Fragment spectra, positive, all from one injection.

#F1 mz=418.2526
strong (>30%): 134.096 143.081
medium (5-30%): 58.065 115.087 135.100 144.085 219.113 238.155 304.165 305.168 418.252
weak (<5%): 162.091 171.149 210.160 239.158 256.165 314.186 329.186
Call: C22H33N4O4+; most likely C22H32N4O4 as [M+H]+. No structure assigned. The selected precursor is its M+1 isotope peak. Observed at 4.6 min.

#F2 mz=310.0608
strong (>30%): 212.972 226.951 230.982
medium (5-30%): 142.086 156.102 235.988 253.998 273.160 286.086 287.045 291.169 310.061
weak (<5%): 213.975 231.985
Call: Likely inorganic or metal-containing ion. Observed at 4.7 min.

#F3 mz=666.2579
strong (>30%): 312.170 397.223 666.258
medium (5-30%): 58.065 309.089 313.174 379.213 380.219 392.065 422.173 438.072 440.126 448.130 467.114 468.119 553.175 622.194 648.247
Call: Ranked ion formulas (unconfirmed): C39H37N3NaO6+, score 0.08. Small ions: 58.065 C3H8N+. Observed at 4.7 min.

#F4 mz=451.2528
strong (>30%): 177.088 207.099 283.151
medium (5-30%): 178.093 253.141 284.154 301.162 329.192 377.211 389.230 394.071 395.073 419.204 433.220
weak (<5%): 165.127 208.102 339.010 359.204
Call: Tentative composition C20H36N4NaO6+. This ion alone may not settle the call. Observed at 4.7 min.
Assigned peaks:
  165.127 C11H17O+
  177.088 C9H14NaO2+
  207.099 C10H16NaO3+
  253.141 C12H22NaO4+
  283.151 C13H24NaO5+
  301.162 C13H26NaO6+

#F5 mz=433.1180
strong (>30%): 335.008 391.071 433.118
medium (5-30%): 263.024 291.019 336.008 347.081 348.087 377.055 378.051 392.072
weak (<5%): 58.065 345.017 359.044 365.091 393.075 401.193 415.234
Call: Neutral losses: C3H6 to 391.071, C4H8 to 377.055. Small ions: 58.065 C3H8N+. Observed at 4.7 min.

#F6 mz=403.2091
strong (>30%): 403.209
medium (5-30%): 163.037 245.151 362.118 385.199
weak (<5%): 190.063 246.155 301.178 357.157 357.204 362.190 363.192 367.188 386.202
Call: Tentative composition C21H32NaO6+. Observed at 4.7 min.
Assigned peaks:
  163.037 C7H8NaO3+
  245.151 C14H22NaO2+
  357.204 C20H30NaO4+ (loss of CH2O2)
  385.199 C21H30NaO5+ (loss of H2O)
  403.209 C21H32NaO6+ (precursor)

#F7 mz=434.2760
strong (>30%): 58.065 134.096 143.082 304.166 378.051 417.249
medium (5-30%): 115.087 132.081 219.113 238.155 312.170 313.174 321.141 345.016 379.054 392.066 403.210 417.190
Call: C22H36N5O4+; most likely C22H32N4O4 as [M+NH4]+. No structure assigned. Class: Carboxylic acids and derivatives. Observed at 4.6 min.
Assigned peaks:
  58.065 C3H8N+
  115.087 C5H11N2O+
  132.081 C9H10N+
  134.096 C9H12N+
  143.082 C6H11N2O2+
  219.113 C12H15N2O2+
  238.155 C12H20N3O2+
  304.166 C16H22N3O3+
  313.174 C13H23N5O4+•
  417.249 C22H33N4O4+ (loss of NH3)

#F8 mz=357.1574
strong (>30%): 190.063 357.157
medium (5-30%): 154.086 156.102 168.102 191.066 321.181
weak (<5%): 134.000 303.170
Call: Ranked ion formulas (unconfirmed): C16H26N2O5P+, score 0.34. Small ions: 156.102 C8H14NO2+, 154.086 C8H12NO2+. Observed at 4.7 min.

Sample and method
Organism: Alternaria
Mass spectrometer: Q Exactive
Material: fungal culture extract
Method: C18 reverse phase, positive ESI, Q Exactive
Time: 3 weeks
Extract: ethyl acetate
Title: Chemical and Genetic Fungal Diversity
